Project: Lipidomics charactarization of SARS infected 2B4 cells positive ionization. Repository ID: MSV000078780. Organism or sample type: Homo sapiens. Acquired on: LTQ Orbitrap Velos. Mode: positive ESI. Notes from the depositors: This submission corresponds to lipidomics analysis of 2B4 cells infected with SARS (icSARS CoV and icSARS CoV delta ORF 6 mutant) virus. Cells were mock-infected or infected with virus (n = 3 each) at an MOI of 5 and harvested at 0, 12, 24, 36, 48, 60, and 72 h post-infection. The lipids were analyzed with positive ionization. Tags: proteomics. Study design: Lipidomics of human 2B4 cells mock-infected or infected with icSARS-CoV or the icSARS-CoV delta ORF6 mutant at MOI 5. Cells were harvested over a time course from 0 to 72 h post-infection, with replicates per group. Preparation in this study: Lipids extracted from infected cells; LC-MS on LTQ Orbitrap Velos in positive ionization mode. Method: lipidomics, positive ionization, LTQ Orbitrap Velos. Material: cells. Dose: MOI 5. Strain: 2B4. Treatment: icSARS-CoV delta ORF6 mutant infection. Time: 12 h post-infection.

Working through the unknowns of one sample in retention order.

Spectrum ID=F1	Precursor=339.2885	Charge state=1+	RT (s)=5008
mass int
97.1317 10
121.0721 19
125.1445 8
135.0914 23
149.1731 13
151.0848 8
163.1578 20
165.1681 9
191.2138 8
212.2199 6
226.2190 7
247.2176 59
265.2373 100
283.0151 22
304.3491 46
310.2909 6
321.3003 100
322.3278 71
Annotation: Ion formula probably C21H39O3+. A better scan would help confirm this. Much of the strong signal is not assigned to this ion.

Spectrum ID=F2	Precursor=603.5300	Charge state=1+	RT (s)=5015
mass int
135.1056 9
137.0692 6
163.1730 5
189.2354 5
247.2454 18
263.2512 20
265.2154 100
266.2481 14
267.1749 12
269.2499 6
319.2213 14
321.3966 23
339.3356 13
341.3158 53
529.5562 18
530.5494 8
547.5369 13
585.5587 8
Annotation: The ion is C39H71O4+. A better scan would help confirm this.

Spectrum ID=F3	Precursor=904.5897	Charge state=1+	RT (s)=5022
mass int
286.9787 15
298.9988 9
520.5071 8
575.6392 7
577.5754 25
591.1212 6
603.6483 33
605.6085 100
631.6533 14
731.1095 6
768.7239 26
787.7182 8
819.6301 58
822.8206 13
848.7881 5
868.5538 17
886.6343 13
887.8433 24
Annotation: Ion formula probably C47H87NO13P+.

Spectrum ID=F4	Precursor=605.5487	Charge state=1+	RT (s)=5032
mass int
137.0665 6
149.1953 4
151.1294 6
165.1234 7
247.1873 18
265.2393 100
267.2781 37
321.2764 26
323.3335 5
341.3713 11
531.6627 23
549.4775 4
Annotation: The ion is C39H73O4+. A better scan would help confirm this.

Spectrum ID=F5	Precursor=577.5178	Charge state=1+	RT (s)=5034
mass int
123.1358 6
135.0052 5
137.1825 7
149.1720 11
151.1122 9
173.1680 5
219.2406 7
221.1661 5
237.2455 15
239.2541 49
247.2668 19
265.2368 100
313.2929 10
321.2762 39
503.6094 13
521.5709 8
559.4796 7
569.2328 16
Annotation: The ion is C37H69O4+. A better scan would help confirm this.

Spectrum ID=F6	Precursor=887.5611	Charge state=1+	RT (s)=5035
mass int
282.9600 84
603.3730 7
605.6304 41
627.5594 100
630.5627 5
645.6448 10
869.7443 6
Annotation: Ion formula probably C47H84O13P+. A better scan would help confirm this. Much of the strong signal is not assigned to this ion.

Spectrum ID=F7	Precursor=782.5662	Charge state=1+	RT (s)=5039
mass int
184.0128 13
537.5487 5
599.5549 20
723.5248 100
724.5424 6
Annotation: The ion is C42H82NNaO8P+. A better scan would help confirm this.

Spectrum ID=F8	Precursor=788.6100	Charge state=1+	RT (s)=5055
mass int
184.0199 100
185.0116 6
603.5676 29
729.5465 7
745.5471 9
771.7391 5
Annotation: Ion formula probably C44H87NO8P+. A better scan would help confirm this.

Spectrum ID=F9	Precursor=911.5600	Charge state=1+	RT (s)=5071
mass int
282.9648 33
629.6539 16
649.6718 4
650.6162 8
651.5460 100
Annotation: A weak lead: PI 38:3, C47H85O13P, [M+Na]+. A better scan would help confirm this. Confidence 0.66.

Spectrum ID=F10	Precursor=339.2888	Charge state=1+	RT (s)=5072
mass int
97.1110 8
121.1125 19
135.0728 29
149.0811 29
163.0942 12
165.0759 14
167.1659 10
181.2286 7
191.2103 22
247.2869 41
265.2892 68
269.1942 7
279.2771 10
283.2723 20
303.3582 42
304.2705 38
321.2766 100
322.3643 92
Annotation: Ion formula probably C21H39O3+. Possibly formed in the source. Much of the strong signal is not assigned to this ion.

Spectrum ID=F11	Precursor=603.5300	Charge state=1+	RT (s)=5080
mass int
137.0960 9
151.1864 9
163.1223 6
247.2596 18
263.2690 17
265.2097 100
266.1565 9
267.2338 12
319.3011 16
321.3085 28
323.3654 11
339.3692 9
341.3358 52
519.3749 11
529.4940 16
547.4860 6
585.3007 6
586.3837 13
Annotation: The ion is C39H71O4+. A better scan would help confirm this. Much of the strong signal is not assigned to this ion.

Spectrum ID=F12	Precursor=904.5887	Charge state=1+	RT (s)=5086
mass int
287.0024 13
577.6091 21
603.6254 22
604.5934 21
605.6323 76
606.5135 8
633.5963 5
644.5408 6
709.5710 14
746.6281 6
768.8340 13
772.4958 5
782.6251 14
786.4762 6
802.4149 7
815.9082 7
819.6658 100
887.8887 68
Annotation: Ion formula probably C47H87NO13P+.

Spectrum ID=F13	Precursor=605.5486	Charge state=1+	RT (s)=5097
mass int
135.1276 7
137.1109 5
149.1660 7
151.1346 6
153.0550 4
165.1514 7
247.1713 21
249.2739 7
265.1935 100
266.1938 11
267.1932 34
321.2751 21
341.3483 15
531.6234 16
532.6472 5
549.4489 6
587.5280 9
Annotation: The ion is C39H73O4+. A better scan would help confirm this.

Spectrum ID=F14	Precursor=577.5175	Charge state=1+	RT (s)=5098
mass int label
137.1280 5
149.1278 9
151.1701 5
237.2574 8 C17H33+
239.1591 48
247.2426 19 C18H31+
255.1953 4 C15H27O3+
265.1945 100 C20H25+
266.0660 5
321.3058 31
341.2315 4
503.4275 17
521.5167 6
559.4515 5
560.4985 5
569.0102 12
Annotation: Ion formula probably C37H69O4+. Confidence 0.58.

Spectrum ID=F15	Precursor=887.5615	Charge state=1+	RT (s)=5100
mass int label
282.9629 71
341.2951 7
343.3243 7
605.5642 26
627.5678 100 C42H75O3+
870.7662 4
Annotation: A weak lead: PI 38:4, C47H83O13P, [M+H]+. A better scan would help confirm this. Confidence 0.67.

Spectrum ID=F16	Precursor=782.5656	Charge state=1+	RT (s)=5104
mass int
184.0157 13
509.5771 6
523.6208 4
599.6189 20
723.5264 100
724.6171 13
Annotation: Ion formula probably C44H81NO8P+. A better scan would help confirm this.

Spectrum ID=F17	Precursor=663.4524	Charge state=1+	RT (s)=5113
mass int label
439.2022 16 C26H32O4P+
495.2648 100 C30H40O4P+
551.3282 49 C34H48O4P+
607.3913 13 C38H56O4P+
Annotation: [M+H]+ of C42H63O4P; probably Tris(2,4-di-tert-butylphenyl)phosphate, CC(C)(C)c1ccc(OP(=O)(Oc2ccc(C(C)(C)C)cc2C(C)(C)C)Oc2ccc(C(C)(C)C)cc2C(C)(C)C)c(C(C)(C)C)c1 or a near isomer. Likely class: Organic phosphoric acids and derivatives. Confidence 0.75.
Ranked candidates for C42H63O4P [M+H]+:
- 0.43 Tris(2,4-di-tert-butylphenyl)phosphate, CC(C)(C)c1ccc(OP(=O)(Oc2ccc(C(C)(C)C)cc2C(C)(C)C)Oc2ccc(C(C)(C)C)cc2C(C)(C)C)c(C(C)(C)C)c1
- 0.04 tris(3,5-ditert-butylphenyl) phosphate, CC(C)(C)c1cc(OP(=O)(Oc2cc(C(C)(C)C)cc(C(C)(C)C)c2)Oc2cc(C(C)(C)C)cc(C(C)(C)C)c2)cc(C(C)(C)C)c1
- 0.53 none of these

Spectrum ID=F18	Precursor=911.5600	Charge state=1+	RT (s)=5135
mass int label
282.9555 35
629.5151 12 C40H69O5+
649.4920 8 C39H70O5P+
650.5910 11
651.5474 100
Annotation: A weak lead: PI 40:6, C49H83O13P, [M+H]+. A better scan would help confirm this. Confidence 0.65.

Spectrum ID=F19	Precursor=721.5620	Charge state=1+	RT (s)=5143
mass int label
183.9672 76
185.0423 23
469.2692 8
580.6002 9
581.7950 4
595.4163 100
596.3530 4
597.5499 20
606.4572 75
660.3511 5
661.5143 31
703.7579 31
704.5582 41 C42H77N2O4P+•
Annotation: Ion formula probably C42H78N2O5P+. A better scan would help confirm this. Confidence 0.70.

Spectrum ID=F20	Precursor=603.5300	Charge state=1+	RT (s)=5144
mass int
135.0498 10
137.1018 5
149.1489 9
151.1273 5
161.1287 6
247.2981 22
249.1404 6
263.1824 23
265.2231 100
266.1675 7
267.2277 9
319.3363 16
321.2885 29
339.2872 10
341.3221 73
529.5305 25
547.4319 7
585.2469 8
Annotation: The ion is C39H71O4+. A better scan would help confirm this.

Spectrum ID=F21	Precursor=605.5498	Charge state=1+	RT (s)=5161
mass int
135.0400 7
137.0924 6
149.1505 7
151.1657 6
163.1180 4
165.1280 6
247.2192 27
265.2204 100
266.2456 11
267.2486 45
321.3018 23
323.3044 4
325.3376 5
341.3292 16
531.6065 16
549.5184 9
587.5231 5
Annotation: The ion is C39H73O4+. A better scan would help confirm this. Much of the strong signal is not assigned to this ion.

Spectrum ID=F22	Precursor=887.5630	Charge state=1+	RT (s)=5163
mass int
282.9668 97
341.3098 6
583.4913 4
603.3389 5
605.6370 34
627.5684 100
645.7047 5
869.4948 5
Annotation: Ion formula probably C47H84O13P+. A better scan would help confirm this. Much of the strong signal is not assigned to this ion.

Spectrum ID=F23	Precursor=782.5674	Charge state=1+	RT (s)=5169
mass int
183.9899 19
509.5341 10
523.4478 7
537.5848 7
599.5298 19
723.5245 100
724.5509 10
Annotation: Ion formula probably C42H82NNaO8P+. A better scan would help confirm this.

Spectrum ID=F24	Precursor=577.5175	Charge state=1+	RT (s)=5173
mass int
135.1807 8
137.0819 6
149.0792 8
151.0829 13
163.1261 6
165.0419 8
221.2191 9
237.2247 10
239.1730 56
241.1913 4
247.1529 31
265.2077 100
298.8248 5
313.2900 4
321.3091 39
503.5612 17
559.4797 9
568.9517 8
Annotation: Ion formula probably C37H69O4+. A better scan would help confirm this. Much of the strong signal is not assigned to this ion.

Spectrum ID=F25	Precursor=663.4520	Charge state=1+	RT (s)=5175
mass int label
439.2027 17 C26H32O4P+
495.2644 100 C30H40O4P+
551.3275 52 C34H48O4P+
607.3895 14 C38H56O4P+
Annotation: [M+H]+ of C42H63O4P; probably Tris(2,4-di-tert-butylphenyl)phosphate, CC(C)(C)c1ccc(OP(=O)(Oc2ccc(C(C)(C)C)cc2C(C)(C)C)Oc2ccc(C(C)(C)C)cc2C(C)(C)C)c(C(C)(C)C)c1 or a near isomer. Likely class: Organic phosphoric acids and derivatives. Confidence 0.75.
Ranked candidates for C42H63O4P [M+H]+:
- 0.43 Tris(2,4-di-tert-butylphenyl)phosphate, CC(C)(C)c1ccc(OP(=O)(Oc2ccc(C(C)(C)C)cc2C(C)(C)C)Oc2ccc(C(C)(C)C)cc2C(C)(C)C)c(C(C)(C)C)c1
- 0.04 tris(3,5-ditert-butylphenyl) phosphate, CC(C)(C)c1cc(OP(=O)(Oc2cc(C(C)(C)C)cc(C(C)(C)C)c2)Oc2cc(C(C)(C)C)cc(C(C)(C)C)c2)cc(C(C)(C)C)c1
- 0.53 none of these
